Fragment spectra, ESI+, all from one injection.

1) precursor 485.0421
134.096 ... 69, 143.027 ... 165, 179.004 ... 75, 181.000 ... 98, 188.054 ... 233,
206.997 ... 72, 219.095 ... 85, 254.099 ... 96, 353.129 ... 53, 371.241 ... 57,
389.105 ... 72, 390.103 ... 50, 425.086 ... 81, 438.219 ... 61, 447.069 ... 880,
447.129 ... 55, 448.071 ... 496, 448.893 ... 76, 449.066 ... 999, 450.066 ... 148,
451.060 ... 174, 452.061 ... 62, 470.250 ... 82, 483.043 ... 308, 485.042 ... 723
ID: Neutral losses: HCl to 449.066. Fragments with one fitting formula: 134.096 C9H12N+. RT 6.3 min.

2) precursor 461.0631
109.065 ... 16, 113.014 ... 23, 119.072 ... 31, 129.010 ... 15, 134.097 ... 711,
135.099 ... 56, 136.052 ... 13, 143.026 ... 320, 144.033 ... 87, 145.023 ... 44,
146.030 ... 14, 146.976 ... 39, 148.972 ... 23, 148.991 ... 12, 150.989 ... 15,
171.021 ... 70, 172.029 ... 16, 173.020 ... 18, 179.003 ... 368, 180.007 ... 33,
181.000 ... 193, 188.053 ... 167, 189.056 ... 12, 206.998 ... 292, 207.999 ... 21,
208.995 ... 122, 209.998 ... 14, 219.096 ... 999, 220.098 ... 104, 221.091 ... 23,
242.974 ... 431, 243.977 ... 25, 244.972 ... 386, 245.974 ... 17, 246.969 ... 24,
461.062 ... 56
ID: Tentatively Barbamide, COC(=CC(=O)N(C)C(Cc1ccccc1)c1nccs1)CC(C)C(Cl)(Cl)Cl (C20H23Cl3N2O2S, [M+H]+). (p = 0.53). RT 6.4 min.
Chance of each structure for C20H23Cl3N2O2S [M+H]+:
- Barbamide, COC(=CC(=O)N(C)C(Cc1ccccc1)c1nccs1)CC(C)C(Cl)(Cl)Cl, p=0.53
- none of these, p=0.47
Peak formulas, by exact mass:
- 461.062 = C20H24Cl3N2O2S+ (precursor)
- 208.995 = C8H11Cl2S+
- 188.053 = C11H10NS+
- 171.021 = C8H8ClO2+
- 143.026 = C7H8ClO+
- 134.097 = C9H12N+

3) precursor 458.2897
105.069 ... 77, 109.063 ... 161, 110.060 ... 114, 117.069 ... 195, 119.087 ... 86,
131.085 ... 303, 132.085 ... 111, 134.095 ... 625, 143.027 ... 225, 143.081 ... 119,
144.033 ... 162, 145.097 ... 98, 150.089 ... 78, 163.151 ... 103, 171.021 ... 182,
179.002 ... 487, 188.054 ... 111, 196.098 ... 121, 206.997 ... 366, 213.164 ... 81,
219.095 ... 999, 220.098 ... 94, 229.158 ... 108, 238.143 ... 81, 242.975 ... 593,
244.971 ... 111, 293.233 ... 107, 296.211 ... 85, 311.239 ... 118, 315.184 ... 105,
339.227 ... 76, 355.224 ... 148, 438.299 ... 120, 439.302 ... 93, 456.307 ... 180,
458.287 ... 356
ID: Fragments with one fitting formula: 143.081 C6H11N2O2+, 131.085 C10H11+, 119.087 C9H11+, 117.069 C9H9+, 105.069 C8H9+. RT 6.5 min.

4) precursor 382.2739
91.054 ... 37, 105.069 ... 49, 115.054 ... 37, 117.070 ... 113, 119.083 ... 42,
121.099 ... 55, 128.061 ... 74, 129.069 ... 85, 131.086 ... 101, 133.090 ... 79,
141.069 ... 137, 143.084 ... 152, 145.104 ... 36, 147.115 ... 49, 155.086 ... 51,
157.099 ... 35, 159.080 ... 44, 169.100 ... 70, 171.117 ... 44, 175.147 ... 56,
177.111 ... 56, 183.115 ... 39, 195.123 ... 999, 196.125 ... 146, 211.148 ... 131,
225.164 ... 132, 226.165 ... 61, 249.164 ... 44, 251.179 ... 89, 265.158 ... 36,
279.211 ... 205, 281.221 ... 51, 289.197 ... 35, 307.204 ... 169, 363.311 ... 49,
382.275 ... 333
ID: Best ion formula, uncertain: C25H36NO2+. RT 6.5 min.

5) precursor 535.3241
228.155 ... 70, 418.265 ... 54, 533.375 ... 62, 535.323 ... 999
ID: Best ion formula, uncertain: C28H48NaO8+. A better scan would help confirm this. RT 6.7 min.

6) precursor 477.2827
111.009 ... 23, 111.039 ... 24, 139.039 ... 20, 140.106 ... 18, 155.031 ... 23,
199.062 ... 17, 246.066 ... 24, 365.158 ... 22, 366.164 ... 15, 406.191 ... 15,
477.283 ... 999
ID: C25H42NaO7+; most likely C25H42O7 as [M+Na]+. No structure assigned. This ion alone may not settle the call. (p = 0.76). RT 6.7 min.
Peak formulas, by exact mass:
- 477.283 = C25H42NaO7+ (precursor)
- 366.164 = C17H27NaO7+•
- 365.158 = C17H26NaO7+
- 155.031 = C5H8NaO4+
- 139.039 = C7H7O3+
- 111.009 = C5H3O3+

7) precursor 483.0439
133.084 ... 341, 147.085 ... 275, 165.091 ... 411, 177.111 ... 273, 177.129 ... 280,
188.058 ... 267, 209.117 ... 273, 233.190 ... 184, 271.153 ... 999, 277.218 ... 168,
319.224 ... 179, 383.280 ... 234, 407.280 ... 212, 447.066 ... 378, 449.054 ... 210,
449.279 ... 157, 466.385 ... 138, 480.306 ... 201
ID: Neutral losses: H2S to 449.054, HCl to 447.066. RT 6.7 min.

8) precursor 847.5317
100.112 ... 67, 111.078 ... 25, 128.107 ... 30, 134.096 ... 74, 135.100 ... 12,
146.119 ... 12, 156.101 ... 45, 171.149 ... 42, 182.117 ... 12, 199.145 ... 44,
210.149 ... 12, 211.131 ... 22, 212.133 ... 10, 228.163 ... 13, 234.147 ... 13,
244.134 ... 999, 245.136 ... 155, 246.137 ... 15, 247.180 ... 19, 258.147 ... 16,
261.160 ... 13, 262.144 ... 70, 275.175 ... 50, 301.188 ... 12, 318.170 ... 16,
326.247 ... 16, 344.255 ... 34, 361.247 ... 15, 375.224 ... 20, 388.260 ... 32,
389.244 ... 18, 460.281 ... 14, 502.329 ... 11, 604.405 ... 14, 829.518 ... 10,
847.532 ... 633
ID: Fragments with one fitting formula: 134.096 C9H12N+, 100.112 C6H14N+. RT 7.1 min.

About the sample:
Sample origin: Cyanobacteria
Mass spectrometer: maXis
Title: Cyanobacteria Plate 32 33 34
Tags: cyanobacterial extracts
